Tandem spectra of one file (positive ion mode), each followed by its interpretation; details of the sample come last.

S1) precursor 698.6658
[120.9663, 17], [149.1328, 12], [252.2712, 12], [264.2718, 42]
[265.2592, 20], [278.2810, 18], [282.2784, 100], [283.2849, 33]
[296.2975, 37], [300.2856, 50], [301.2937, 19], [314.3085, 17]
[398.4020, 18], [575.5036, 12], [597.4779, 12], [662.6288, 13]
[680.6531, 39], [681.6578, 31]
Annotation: Likely formula C43H87NO5 ([M+H]+, ion C43H88NO5+). It comes off at 10.4 min.

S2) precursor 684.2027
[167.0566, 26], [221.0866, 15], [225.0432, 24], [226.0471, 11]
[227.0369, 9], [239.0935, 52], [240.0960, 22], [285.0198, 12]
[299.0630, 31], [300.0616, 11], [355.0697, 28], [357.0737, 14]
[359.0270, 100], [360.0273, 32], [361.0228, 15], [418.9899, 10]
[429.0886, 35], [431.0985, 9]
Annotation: Reads as siloxane background ion. (p = 0.95). It comes off at 10.6 min.

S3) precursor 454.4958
[97.1002, 6], [169.0432, 5], [177.1610, 4], [225.1276, 4]
[282.3165, 8] C19H40N+, [300.3263, 100] C19H42NO+, [301.3298, 33], [356.3902, 15] C23H50NO+ loss of C7H14
[400.4263, 6], [452.5171, 67], [454.4948, 8] C30H64NO+ (precursor)
Annotation: Ion formula probably C30H64NO+. (p = 0.81). It comes off at 9.9 min.

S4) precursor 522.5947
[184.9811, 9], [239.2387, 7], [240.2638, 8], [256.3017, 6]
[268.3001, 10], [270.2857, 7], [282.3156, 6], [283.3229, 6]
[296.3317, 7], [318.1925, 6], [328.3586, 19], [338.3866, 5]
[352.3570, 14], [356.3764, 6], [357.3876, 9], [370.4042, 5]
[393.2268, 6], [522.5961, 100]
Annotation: Ion formula probably C36H76N+. A better scan would help confirm this. It comes off at 10.8 min.

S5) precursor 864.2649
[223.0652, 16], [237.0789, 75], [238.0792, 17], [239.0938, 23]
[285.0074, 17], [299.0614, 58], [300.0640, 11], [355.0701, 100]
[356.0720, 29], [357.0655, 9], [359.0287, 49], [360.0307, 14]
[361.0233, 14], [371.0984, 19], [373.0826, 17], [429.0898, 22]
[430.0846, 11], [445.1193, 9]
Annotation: Reads as siloxane background ion. (p = 0.95). It comes off at 10.3 min.

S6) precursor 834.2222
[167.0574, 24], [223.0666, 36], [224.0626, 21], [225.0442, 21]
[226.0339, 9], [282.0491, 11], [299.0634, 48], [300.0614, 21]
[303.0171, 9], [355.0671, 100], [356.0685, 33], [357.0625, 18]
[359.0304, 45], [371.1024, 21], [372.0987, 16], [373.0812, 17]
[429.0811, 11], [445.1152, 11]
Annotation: Reads as siloxane background ion. A better scan would help confirm this. (p = 0.93). It comes off at 10.3 min.

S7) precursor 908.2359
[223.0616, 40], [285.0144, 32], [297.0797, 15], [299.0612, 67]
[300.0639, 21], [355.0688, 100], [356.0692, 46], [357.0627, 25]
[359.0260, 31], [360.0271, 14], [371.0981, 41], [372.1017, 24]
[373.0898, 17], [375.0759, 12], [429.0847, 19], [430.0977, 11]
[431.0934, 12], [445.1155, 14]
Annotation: Reads as siloxane background ion. (p = 0.95). It comes off at 10.9 min.

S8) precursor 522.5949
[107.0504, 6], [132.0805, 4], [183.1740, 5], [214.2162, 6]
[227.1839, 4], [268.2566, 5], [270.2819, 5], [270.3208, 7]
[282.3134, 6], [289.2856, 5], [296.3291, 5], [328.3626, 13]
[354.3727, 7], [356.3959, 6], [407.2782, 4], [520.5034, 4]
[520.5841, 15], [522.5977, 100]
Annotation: Ion formula probably C36H76N+. It comes off at 9.9 min.

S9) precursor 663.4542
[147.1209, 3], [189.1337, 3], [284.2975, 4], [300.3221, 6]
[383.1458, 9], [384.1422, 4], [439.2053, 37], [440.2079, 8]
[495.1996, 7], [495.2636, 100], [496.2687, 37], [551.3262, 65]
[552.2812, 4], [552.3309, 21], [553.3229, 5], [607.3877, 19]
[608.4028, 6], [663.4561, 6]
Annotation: The ion is C42H64O4P+. A better scan would help confirm this. It comes off at 10.2 min.

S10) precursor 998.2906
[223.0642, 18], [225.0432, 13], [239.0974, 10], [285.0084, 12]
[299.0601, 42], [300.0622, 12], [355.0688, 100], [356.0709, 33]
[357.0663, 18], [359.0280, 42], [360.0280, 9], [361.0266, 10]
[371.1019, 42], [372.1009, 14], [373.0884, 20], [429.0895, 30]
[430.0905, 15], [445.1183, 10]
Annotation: Reads as siloxane background ion. (p = 0.95). It comes off at 10.4 min.

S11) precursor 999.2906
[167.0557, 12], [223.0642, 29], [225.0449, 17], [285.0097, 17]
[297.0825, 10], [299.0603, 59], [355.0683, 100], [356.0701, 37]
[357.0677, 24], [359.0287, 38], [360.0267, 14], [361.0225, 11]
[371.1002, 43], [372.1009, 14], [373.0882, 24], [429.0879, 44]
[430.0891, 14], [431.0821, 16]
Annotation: Reads as siloxane background ion. (p = 0.95). It comes off at 10.4 min.

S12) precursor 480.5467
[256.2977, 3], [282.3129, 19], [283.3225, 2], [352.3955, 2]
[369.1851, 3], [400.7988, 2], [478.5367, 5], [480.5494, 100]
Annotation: Ion formula probably C33H70N+. A better scan would help confirm this. It comes off at 10.5 min.

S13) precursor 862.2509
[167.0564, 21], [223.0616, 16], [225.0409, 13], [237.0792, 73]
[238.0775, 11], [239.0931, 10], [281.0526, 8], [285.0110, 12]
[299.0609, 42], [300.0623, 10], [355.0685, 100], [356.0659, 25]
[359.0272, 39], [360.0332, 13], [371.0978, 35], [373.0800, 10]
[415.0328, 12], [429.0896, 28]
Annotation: Reads as siloxane background ion. (p = 0.95). It comes off at 10.3 min.

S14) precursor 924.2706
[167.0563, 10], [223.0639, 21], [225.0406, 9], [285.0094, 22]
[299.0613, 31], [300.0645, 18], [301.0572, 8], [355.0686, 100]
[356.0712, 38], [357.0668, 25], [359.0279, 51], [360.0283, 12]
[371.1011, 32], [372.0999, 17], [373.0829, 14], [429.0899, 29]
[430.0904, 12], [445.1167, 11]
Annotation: Reads as siloxane background ion. (p = 0.95). It comes off at 9.9 min.

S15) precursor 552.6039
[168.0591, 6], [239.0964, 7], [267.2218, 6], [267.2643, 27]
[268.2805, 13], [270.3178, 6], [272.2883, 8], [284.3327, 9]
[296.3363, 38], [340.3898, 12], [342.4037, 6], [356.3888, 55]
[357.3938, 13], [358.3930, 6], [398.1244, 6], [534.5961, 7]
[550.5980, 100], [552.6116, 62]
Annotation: The ion is C37H78NO+. A better scan would help confirm this. It comes off at 10.3 min.

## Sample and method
Acquired on: maXis
Run details: method: C18 reversed phase, ESI positive, maXis Q-TOF; run type: blank
Project: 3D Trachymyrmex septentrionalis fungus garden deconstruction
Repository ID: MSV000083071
